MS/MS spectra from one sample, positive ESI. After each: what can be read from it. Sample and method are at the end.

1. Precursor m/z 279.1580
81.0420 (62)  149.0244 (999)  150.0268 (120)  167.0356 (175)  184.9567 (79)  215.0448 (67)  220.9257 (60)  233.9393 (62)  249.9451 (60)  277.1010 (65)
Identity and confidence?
Ion formula probably C16H23O4+. RT 301 s.

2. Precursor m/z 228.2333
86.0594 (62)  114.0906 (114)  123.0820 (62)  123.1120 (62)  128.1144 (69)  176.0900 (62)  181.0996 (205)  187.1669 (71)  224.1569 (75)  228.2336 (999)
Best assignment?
Low-mass fragments fit 114.0906 C6H12NO+, 86.0594 C4H8NO+. RT 315 s.

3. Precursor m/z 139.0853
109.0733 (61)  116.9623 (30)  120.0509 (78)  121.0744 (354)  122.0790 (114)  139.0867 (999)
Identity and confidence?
Losses from the precursor: H2O to 121.0744, CH2O to 109.0733. RT 303 s.

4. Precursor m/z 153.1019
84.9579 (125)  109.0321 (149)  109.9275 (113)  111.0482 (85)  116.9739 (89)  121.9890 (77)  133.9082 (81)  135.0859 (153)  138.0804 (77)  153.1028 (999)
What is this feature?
Composition C8H13N2O+; not identified further. A better scan would help confirm this. RT 340 s.

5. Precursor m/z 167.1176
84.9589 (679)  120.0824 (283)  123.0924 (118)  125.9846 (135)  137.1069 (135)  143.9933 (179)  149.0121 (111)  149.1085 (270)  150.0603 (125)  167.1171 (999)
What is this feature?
Ion formula probably C9H15N2O+. This ion alone may not settle the call. RT 339 s.

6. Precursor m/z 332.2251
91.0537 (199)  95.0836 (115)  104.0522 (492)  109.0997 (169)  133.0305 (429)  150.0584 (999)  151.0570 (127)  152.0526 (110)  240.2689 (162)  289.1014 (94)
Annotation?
Fragment formulas: 151.0570 C9H11S+, 150.0584 C5H12NO2S+, 133.0305 C5H9O2S+, 109.0997 C8H13+, 104.0522 C4H10NS+, 91.0537 C7H7+. Likely Met-C12:0, CCCCCCCCCCCC(=O)NC(CCSC)C(=O)O or a close isomer (C17H33NO3S, [M+H]+). Confidence 0.75. RT 289 s.
Candidates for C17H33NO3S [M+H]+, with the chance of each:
  Met-C12:0, CCCCCCCCCCCC(=O)NC(CCSC)C(=O)O (43%)
  not listed (57%)

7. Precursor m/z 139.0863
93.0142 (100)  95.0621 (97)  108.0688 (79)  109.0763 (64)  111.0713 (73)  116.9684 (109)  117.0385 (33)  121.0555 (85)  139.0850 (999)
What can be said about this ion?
Ion formula probably C7H11N2O+. A better scan would help confirm this. RT 367 s.

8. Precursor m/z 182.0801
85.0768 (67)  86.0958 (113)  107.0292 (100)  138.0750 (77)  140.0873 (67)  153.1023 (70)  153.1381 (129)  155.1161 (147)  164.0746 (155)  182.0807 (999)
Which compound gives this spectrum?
Low-mass fragments fit 86.0958 C5H12N+. Commonly read as 86.0958 (leucine or isoleucine immonium), though other structures fit. RT 289 s.

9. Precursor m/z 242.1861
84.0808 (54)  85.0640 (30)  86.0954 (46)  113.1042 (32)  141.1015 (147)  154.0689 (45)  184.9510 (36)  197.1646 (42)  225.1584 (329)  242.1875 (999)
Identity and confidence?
Ranked ion formulas (unconfirmed): C12H24N3O2+ 0.91. If right, neutral C12H23N3O2, [M+H]+. Assuming C12H24N3O2+: fragments: 225.1584 C12H21N2O2+, 197.1646 C11H21N2O+, 141.1015 C7H13N2O+, 86.0954 C5H12N+, 85.0640 C5H9O+, 84.0808 C5H10N+. Losses from the precursor: NH3 to 225.1584, CH3NO to 197.1646. RT 364 s.

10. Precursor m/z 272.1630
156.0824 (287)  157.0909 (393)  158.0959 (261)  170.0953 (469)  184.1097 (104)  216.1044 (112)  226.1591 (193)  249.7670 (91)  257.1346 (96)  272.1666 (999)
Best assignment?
Low-mass fragments fit 170.0953 C12H12N+, 158.0959 C11H12N+. RT 265 s.

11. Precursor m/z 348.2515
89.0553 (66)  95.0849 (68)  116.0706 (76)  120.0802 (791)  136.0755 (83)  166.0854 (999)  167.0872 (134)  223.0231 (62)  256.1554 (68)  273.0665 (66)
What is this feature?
Composition C21H34NO3+; not identified further. A better scan would help confirm this. Confidence 0.96. RT 312 s.

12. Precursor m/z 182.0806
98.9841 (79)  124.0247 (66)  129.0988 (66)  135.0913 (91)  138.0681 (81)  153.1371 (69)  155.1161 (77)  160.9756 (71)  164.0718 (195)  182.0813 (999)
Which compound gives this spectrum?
Ion formula probably C9H12NO3+. A better scan would help confirm this. RT 250 s.

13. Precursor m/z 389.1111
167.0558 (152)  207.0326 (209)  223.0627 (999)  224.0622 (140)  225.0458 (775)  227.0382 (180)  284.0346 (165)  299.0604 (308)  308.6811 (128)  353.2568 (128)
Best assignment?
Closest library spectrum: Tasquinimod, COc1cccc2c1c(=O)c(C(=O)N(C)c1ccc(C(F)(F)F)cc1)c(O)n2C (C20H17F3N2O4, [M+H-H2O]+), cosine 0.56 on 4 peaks; too weak to name it. Low-mass fragments fit 167.0558 C6H7N4O2+. RT 305 s.

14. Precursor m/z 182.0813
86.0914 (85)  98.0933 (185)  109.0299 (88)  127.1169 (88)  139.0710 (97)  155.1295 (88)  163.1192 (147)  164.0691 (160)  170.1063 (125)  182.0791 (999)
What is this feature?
Ion formula probably C9H12NO3+. A better scan would help confirm this. RT 353 s.

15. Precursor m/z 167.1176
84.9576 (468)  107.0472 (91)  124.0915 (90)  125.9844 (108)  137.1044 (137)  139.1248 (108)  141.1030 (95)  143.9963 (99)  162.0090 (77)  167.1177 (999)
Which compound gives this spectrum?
Ion formula probably C9H15N2O+. A better scan would help confirm this. RT 243 s.

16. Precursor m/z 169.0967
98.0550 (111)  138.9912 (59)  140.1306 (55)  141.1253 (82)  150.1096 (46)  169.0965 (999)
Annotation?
Ion formula probably C8H13N2O2+. A better scan would help confirm this. RT 365 s.

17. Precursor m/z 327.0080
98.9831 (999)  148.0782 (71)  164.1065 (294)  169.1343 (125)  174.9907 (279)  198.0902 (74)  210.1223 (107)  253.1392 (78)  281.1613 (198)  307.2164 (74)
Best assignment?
C9H19Cl3O4P+; most likely C9H18Cl3O4P as [M+H]+. No structure assigned. Class: Organic phosphoric acids and derivatives. Confidence 0.83. RT 222 s.
Candidates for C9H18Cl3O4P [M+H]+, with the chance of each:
  Tris(1-chloro-2-propyl)phosphate, CC(CCl)OP(=O)(OC(C)CCl)OC(C)CCl (18%)
  Tris(2-chloropropyl) phosphate, CC(Cl)COP(=O)(OCC(C)Cl)OCC(C)Cl (9%)
  not listed (73%)

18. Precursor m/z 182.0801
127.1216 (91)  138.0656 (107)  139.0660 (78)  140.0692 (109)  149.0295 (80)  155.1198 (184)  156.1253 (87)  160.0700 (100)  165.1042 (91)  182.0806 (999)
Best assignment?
Losses from the precursor: C2H2O to 140.0692. Low-mass fragments fit 138.0656 C6H8N3O+. RT 322 s.

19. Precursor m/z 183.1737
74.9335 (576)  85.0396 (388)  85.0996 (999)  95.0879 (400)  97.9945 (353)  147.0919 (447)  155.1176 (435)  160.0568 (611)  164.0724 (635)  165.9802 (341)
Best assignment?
Unknown. RT 304 s.

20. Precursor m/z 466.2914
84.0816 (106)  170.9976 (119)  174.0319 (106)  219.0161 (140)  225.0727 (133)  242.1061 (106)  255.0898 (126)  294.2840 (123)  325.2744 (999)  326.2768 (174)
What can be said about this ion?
Composition C22H45NO7P+; not identified further. A better scan would help confirm this. RT 277 s.

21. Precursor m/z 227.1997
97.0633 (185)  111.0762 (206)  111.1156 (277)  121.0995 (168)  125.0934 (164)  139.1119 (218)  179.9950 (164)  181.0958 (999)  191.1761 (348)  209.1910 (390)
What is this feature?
Low-mass fragments fit 111.1156 C8H15+. RT 320 s.

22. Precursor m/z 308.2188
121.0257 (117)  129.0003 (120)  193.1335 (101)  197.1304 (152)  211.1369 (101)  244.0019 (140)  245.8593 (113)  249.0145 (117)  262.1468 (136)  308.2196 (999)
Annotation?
Composition C16H31NNaO3+; not identified further. This ion alone may not settle the call. RT 266 s.

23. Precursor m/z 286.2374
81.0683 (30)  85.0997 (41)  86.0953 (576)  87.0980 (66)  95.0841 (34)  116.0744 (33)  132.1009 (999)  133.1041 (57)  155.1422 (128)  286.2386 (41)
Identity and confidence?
C16H32NO3+; most likely C16H31NO3 as [M+H]+. No structure assigned. A better scan would help confirm this. Confidence 0.85. RT 265 s.
Candidates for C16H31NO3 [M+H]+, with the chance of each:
  Leu-C10:0, CCCCCCCCCC(=O)NC(CC(C)C)C(=O)O (17%)
  2-(decanoylamino)-3-methylpentanoic acid, CCCCCCCCCC(=O)NC(C(=O)O)C(C)CC (in silico) (3%)
  not listed (80%)

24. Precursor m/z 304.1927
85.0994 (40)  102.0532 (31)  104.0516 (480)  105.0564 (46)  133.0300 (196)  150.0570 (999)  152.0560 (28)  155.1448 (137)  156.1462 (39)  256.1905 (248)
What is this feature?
[M+H]+ of C15H29NO3S; a weak lead is 2-(decanoylamino)-4-methylsulfanylbutanoic acid, CCCCCCCCCC(=O)NC(CCSC)C(=O)O or something close to it. A better scan would help confirm this. Confidence 0.68. RT 245 s.
Candidates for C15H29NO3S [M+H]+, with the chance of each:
  2-(decanoylamino)-4-methylsulfanylbutanoic acid, CCCCCCCCCC(=O)NC(CCSC)C(=O)O (29%)
  not listed (71%)

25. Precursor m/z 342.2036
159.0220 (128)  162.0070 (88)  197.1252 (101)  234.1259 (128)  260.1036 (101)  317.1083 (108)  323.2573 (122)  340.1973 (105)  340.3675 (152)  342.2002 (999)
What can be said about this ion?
Composition C19H29NNaO3+; not identified further. This ion alone may not settle the call. RT 269 s.

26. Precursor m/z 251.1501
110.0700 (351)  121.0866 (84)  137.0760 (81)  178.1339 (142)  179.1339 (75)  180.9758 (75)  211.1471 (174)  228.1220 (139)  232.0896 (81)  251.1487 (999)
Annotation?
Ion formula probably C12H19N4O2+. A better scan would help confirm this. RT 363 s.

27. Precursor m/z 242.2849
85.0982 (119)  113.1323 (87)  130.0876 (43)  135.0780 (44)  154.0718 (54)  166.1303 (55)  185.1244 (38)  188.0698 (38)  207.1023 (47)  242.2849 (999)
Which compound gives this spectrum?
Low-mass fragments fit 113.1323 C8H17+. RT 270 s.

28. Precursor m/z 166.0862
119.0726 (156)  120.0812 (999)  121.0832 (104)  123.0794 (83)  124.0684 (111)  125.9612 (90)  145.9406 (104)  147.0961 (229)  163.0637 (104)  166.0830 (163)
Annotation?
C9H12NO2+; most likely C9H11NO2 as [M+H]+. No structure assigned. RT 364 s.

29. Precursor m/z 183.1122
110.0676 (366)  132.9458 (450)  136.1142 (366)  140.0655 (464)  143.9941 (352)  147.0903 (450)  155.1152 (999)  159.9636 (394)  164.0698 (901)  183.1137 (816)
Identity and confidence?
Ion formula probably C9H15N2O2+. A better scan would help confirm this. RT 283 s.

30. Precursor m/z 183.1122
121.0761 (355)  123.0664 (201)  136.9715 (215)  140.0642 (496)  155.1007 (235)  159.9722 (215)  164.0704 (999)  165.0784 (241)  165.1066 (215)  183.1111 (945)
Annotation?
Ion formula probably C9H15N2O2+. A better scan would help confirm this. RT 232 s.

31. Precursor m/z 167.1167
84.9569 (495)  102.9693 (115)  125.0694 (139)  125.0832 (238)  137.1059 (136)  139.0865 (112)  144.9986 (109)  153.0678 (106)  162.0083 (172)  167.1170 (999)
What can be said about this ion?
Losses from the precursor: CH2O to 137.1059, C3H6 to 125.0694. RT 285 s.

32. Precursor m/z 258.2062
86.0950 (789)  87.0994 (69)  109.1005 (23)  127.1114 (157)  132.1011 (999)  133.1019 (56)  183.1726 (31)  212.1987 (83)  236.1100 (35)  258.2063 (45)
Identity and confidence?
C14H28NO3+; most likely C14H27NO3 as [M+H]+. No structure assigned. Class: Carboxylic acids and derivatives. A better scan would help confirm this. Confidence 0.80. RT 225 s.

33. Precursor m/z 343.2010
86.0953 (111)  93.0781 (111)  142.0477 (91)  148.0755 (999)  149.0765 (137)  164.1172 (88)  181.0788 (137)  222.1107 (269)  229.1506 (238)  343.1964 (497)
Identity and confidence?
Peaks explained: 222.1107 C12H16NO3+, 148.0755 C9H10NO+, 86.0953 C5H12N+. Ion formula probably C20H27N2O3+. Confidence 0.59. RT 222 s.

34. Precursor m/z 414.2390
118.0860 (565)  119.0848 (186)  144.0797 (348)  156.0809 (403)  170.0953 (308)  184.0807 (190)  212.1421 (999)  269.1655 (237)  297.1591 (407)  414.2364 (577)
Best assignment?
Low-mass fragments fit 170.0953 C12H12N+, 144.0797 C10H10N+, 118.0860 C5H12NO2+. RT 230 s.

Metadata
Organism or sample type: Enterobacter cloacae
MS platform: maXis 4G
Extract: solid-phase extraction, methanol eluate
Material: culture supernatant
Medium: tryptic soy broth
Title: AMG Bloom Attack
Keywords: bacteria, cultures, bloom
